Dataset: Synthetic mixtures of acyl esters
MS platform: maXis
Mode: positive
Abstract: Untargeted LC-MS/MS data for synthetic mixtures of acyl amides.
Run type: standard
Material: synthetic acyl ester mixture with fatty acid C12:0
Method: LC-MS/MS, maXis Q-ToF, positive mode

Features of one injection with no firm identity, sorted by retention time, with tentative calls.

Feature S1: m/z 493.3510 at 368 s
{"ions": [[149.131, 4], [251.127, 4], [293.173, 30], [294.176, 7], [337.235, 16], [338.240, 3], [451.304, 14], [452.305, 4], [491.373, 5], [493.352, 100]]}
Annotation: Best ion formula, uncertain: C27H50NaO6+. (p = 0.72).
Annotated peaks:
- 493.352 C27H50NaO6+ (precursor)
- 451.304 C24H44NaO6+
- 337.235 C18H34NaO4+
- 293.173 C15H26NaO4+
- 251.127 C14H19O4+

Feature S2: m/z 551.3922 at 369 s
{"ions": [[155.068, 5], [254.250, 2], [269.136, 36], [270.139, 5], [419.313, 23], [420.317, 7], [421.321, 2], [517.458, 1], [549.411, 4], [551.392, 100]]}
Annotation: C30H56NaO7+; most likely C30H56O7 as [M+Na]+. No structure assigned. (p = 0.86).
Annotated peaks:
- 551.392 C30H56NaO7+ (precursor)
- 419.313 C24H44NaO4+
- 269.136 C12H22NaO5+
- 155.068 C6H12NaO3+

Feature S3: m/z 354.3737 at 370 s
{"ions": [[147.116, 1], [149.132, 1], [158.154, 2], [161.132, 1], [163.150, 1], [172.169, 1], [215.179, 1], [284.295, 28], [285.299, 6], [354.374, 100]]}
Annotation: C23H48NO+; most likely C23H47NO as [M+H]+. No structure assigned. Class: Fatty Acyls. (p = 0.98).
Annotated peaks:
- 354.374 C23H48NO+ (precursor)
- 284.295 C18H38NO+
- 172.169 C10H22NO+
- 158.154 C9H20NO+
Ranked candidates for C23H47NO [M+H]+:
- 5% amylamine-C18:0, CCCCCCCCCCCCCCCCCC(=O)NCCCCC
- 4% CCCCCNC(=O)CCCCCCCCCCCCCCC(C)C (in silico)
- 4% N-(3-methylbutyl)octadecanamide, CCCCCCCCCCCCCCCCCC(=O)NCCC(C)C
- 3% CCCCCCCCCCCCCCCCCC(=O)NCC(C)CC (in silico)
- 84% something else

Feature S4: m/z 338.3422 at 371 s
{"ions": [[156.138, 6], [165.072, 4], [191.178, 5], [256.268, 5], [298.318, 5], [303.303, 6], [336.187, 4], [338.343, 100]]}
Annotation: Best ion formula, uncertain: C22H44NO+.

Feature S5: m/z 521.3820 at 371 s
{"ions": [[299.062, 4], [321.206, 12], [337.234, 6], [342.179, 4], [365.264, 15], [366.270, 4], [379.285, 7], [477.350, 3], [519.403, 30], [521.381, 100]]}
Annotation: Best ion formula, uncertain: C29H54NaO6+. A better scan would help confirm this.

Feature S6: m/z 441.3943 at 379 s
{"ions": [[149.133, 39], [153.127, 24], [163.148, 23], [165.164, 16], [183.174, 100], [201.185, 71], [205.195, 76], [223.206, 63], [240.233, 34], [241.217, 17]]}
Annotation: C27H53O4+; most likely C27H52O4 as [M+H]+. No structure assigned. Class: Fatty Acyls. (p = 1.00).
Annotated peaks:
- 241.217 C15H29O2+
- 223.206 C15H27O+
- 205.195 C15H25+
- 201.185 C12H25O2+
- 183.174 C12H23O+
- 165.164 C12H21+
- 163.148 C12H19+
- 153.127 C10H17O+
- 149.133 C11H17+
Ranked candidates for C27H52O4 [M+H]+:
- 13% 15-dodecanoyloxypentadecanoic acid, CCCCCCCCCCCC(=O)OCCCCCCCCCCCCCCC(=O)O
- 3% CCCCCCCCCCCCC(CC(=O)O)OC(=O)CCCCCCCCCCC (in silico)
- 84% something else

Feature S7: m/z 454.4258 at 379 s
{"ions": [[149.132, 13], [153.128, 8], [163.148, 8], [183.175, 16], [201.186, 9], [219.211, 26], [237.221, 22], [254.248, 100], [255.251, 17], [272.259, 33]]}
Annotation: C28H56NO3+; most likely C28H55NO3 as [M+H]+. No structure assigned. Class: Fatty Acyls. (p = 0.99).
Annotated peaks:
- 272.259 C16H34NO2+
- 254.248 C16H32NO+
- 237.221 C16H29O+
- 219.211 C16H27+
- 201.186 C12H25O2+
- 183.175 C12H23O+
- 163.148 C12H19+
- 153.128 C10H17O+
- 149.132 C11H17+
Ranked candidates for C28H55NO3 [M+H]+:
- 10% CCCCCCCCCCCCCC(CC(N)=O)OC(=O)CCCCCCCCCCC (in silico)
- 90% something else

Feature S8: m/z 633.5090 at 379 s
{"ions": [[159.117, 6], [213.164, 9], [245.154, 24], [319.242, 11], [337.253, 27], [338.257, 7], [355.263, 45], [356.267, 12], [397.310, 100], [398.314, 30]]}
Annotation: Composition C39H69O6+; not identified further. Much of the strong signal is not assigned to this ion.

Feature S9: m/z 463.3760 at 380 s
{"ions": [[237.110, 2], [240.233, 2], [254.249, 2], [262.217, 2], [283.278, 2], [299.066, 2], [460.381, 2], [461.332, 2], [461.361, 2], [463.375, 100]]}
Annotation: Composition C27H52NaO4+; not identified further. This ion alone may not settle the call.

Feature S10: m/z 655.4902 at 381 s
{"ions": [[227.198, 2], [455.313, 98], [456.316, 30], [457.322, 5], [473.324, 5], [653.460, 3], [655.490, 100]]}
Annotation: Best ion formula, uncertain: C39H68NaO6+. This ion alone may not settle the call. (p = 0.51).
Annotated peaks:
- 655.490 C39H68NaO6+ (precursor)
- 473.324 C27H46NaO5+
- 455.313 C27H44NaO4+

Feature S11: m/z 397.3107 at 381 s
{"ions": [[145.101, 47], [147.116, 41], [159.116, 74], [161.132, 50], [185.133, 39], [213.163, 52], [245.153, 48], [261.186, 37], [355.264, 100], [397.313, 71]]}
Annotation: Ranked ion formulas (unconfirmed): C27H41O2+ (score 0.83, explains 69%). Assuming C27H41O2+: fragment formulas: 355.264 C24H35O2+, 245.153 C16H21O2+, 213.163 C16H21+, 185.133 C14H17+, 161.132 C12H17+, 159.116 C12H15+, 147.116 C11H15+, 145.101 C11H13+. Mass differences fit C3H6 to 355.264.

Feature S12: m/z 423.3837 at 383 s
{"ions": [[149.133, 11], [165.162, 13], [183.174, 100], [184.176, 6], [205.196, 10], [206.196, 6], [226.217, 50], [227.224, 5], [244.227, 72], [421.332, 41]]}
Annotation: Best ion formula, uncertain: C27H51O3+. Much of the strong signal is not assigned to this ion.

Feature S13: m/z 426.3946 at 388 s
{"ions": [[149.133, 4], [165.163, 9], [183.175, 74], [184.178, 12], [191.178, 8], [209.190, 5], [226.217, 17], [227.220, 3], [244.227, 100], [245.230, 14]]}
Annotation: C26H52NO3+; most likely C26H51NO3 as [M+H]+. No structure assigned. (p = 0.84).
Annotated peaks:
- 244.227 C14H30NO2+
- 226.217 C14H28NO+
- 209.190 C14H25O+
- 183.175 C12H23O+
- 165.163 C12H21+
Ranked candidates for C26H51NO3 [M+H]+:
- 30% N-[(2S)-1-hydroxy-3-oxotetradecan-2-yl]dodecanamide, CCCCCCCCCCCC(=O)NC(CO)C(=O)CCCCCCCCCCC
- 4% dodecyl 2-(dodecanoylamino)acetate, CCCCCCCCCCCCOC(=O)CNC(=O)CCCCCCCCCCC
- 66% something else

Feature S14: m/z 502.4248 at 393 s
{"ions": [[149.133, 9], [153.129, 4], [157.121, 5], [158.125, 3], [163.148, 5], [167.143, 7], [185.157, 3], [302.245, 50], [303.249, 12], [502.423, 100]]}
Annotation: C30H57NNaO3+; most likely C30H57NO3 as [M+Na]+. No structure assigned. This ion alone may not settle the call. (p = 0.77).
Annotated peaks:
- 502.423 C30H57NNaO3+ (precursor)
- 302.245 C18H33NNaO+
- 167.143 C11H19O+
- 163.148 C12H19+
- 149.133 C11H17+

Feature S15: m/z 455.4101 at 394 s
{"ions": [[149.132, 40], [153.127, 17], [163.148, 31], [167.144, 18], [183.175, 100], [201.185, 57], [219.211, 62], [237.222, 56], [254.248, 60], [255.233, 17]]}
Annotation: C28H55O4+; most likely C28H54O4 as [M+H]+. No structure assigned. Class: Fatty Acyls. (p = 1.00).
Annotated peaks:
- 219.211 C16H27+
- 201.185 C12H25O2+
- 183.175 C12H23O+
- 167.144 C11H19O+
- 163.148 C12H19+
- 153.127 C10H17O+
- 149.132 C11H17+
Ranked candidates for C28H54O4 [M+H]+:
- 21% 3-dodecanoyloxyhexadecanoic acid, CCCCCCCCCCCCCC(CC(=O)O)OC(=O)CCCCCCCCCCC
- 5% 16-dodecanoyloxyhexadecanoic acid, CCCCCCCCCCCC(=O)OCCCCCCCCCCCCCCCC(=O)O
- 74% something else

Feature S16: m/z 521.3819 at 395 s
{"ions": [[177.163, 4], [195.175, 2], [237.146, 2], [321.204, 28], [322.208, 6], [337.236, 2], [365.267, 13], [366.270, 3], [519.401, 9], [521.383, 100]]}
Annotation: C29H54NaO6+; most likely C29H54O6 as [M+Na]+. No structure assigned. (p = 0.81).
Annotated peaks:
- 521.383 C29H54NaO6+ (precursor)
- 365.267 C20H38NaO4+
- 337.236 C18H34NaO4+
- 321.204 C17H30NaO4+
- 237.146 C12H22NaO3+
- 195.175 C13H23O+
- 177.163 C13H21+

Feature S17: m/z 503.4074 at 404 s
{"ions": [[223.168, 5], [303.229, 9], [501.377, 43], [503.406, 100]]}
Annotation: Composition C30H56NaO4+; not identified further. This ion alone may not settle the call.

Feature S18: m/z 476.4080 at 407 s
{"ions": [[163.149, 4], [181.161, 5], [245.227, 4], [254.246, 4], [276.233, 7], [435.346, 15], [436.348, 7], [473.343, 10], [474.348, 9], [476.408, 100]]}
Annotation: Best ion formula, uncertain: C28H55NNaO3+. This ion alone may not settle the call.

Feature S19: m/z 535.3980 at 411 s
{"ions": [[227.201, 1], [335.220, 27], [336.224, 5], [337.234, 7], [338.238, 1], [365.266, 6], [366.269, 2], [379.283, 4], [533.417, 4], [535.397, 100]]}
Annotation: Best ion formula, uncertain: C30H56NaO6+.
Annotated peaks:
- 535.397 C30H56NaO6+ (precursor)
- 379.283 C21H40NaO4+
- 365.266 C20H38NaO4+
- 337.234 C18H34NaO4+
- 335.220 C18H32NaO4+

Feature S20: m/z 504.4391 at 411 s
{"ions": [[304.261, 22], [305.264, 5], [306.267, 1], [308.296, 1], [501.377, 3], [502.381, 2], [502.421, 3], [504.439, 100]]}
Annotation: C30H59NNaO3+; most likely C30H59NO3 as [M+Na]+. No structure assigned. Class: Fatty Acyls. This ion alone may not settle the call. (p = 0.86).
Annotated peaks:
- 504.439 C30H59NNaO3+ (precursor)
- 304.261 C18H35NNaO+

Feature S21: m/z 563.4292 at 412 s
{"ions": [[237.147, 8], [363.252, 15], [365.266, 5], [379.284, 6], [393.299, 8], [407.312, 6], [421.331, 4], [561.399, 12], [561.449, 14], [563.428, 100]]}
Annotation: Best ion formula, uncertain: C32H60NaO6+.
Annotated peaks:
- 563.428 C32H60NaO6+ (precursor)
- 421.331 C26H45O4+
- 407.312 C23H44NaO4+
- 393.299 C24H41O4+
- 379.284 C23H39O4+
- 365.266 C20H38NaO4+
- 363.252 C20H36NaO4+
- 237.147 C12H22NaO3+

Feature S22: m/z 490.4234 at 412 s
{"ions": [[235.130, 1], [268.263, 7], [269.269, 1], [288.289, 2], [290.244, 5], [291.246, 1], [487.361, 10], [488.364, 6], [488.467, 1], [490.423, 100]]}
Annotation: Composition C29H57NNaO3+; not identified further. This ion alone may not settle the call.

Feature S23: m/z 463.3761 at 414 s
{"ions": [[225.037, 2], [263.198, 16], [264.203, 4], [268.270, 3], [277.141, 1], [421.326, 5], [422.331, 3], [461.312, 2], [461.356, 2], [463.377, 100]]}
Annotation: Composition C27H52NaO4+; not identified further. This ion alone may not settle the call.

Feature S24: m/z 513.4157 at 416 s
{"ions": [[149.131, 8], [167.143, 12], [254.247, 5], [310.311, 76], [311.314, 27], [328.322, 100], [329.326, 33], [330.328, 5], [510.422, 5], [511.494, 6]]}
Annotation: Best ion formula, uncertain: C30H57O6+. A better scan would help confirm this. Much of the strong signal is not assigned to this ion.

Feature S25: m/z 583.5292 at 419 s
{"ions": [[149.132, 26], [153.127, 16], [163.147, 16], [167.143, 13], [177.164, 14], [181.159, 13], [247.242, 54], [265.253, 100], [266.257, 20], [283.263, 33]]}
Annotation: [M+H]+ of C36H70O5; a weak lead is 12-(12-hydroxyoctadecanoyloxy)octadecanoic acid, CCCCCCC(O)CCCCCCCCCCC(=O)OC(CCCCCC)CCCCCCCCCCC(=O)O or something close to it. Class: Fatty Acyls. (p = 0.52).
Annotated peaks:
- 283.263 C18H35O2+
- 265.253 C18H33O+
- 247.242 C18H31+
- 181.159 C12H21O+
- 177.164 C13H21+
- 167.143 C11H19O+
- 163.147 C12H19+
- 153.127 C10H17O+
- 149.132 C11H17+
Ranked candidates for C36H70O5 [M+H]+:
- 23% 12-(12-hydroxyoctadecanoyloxy)octadecanoic acid, CCCCCCC(O)CCCCCCCCCCC(=O)OC(CCCCCC)CCCCCCCCCCC(=O)O
- 8% 12-(7-hydroxyoctadecanoyloxy)octadecanoic acid, CCCCCCCCCCCC(O)CCCCCC(=O)OC(CCCCCC)CCCCCCCCCCC(=O)O
- 8% 2-(12-hydroxyoctadecanoyloxy)octadecanoic acid, CCCCCCCCCCCCCCCCC(OC(=O)CCCCCCCCCCC(O)CCCCCC)C(=O)O
- 4% 2-(18-hydroxyoctadecanoyloxy)octadecanoic acid, CCCCCCCCCCCCCCCCC(OC(=O)CCCCCCCCCCCCCCCCCO)C(=O)O
- 57% something else

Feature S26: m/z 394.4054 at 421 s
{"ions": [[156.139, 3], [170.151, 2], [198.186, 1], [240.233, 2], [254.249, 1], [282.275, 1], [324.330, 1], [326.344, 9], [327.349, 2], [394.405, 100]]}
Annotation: Best ion formula, uncertain: C26H52NO+. A better scan would help confirm this.

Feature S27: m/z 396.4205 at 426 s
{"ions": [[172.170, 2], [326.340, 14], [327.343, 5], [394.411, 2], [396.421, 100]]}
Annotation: Composition C26H54NO+; not identified further.

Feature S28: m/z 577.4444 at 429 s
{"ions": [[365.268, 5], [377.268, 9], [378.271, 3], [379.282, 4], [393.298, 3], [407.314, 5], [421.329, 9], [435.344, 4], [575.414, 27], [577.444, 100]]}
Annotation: Best ion formula, uncertain: C33H62NaO6+.

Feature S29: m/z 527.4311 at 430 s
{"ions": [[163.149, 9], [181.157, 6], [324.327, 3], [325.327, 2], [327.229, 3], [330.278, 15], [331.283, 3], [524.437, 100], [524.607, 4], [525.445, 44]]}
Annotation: Best ion formula, uncertain: C31H59O6+. A better scan would help confirm this. Much of the strong signal is not assigned to this ion.

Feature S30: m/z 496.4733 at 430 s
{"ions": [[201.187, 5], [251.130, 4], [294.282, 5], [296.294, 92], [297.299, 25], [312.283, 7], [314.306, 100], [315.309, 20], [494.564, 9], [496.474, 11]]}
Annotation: C31H62NO3+; most likely C31H61NO3 as [M+H]+. No structure assigned. Class: Fatty Acyls. A better scan would help confirm this. (p = 0.76).
Annotated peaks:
- 496.474 C31H62NO3+ (precursor)
- 314.306 C19H40NO2+
- 296.294 C19H38NO+

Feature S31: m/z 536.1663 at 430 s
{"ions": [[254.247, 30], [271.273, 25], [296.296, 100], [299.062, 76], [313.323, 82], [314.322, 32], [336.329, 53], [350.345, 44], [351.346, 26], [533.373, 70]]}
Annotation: Likely siloxane background ion. A better scan would help confirm this. (p = 0.93)

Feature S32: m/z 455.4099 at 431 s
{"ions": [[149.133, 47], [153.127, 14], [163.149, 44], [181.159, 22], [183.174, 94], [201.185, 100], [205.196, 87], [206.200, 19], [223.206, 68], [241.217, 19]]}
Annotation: C28H55O4+; most likely C28H54O4 as [M+H]+. No structure assigned. Class: Fatty Acyls. (p = 0.99).
Annotated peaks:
- 241.217 C15H29O2+
- 223.206 C15H27O+
- 205.196 C15H25+
- 201.185 C12H25O2+
- 183.174 C12H23O+
- 181.159 C12H21O+
- 163.149 C12H19+
- 153.127 C10H17O+
- 149.133 C11H17+
Ranked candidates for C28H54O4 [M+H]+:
- 29% 3-dodecanoyloxyhexadecanoic acid, CCCCCCCCCCCCCC(CC(=O)O)OC(=O)CCCCCCCCCCC
- 71% something else

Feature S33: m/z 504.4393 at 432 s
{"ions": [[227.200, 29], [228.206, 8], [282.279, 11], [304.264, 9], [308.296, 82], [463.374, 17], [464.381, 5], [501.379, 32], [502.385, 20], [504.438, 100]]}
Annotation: C30H59NNaO3+; most likely C30H59NO3 as [M+Na]+. No structure assigned. This ion alone may not settle the call. (p = 0.73).
Annotated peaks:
- 504.438 C30H59NNaO3+ (precursor)
- 308.296 C20H38NO+
- 282.279 C18H36NO+
- 227.200 C14H27O2+

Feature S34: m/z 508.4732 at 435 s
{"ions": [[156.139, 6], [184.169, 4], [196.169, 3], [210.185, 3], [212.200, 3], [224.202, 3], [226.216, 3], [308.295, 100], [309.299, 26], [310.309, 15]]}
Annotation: Best ion formula, uncertain: C32H62NO3+. (p = 0.61).
Annotated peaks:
- 308.295 C20H38NO+
- 184.169 C11H22NO+
- 156.139 C9H18NO+
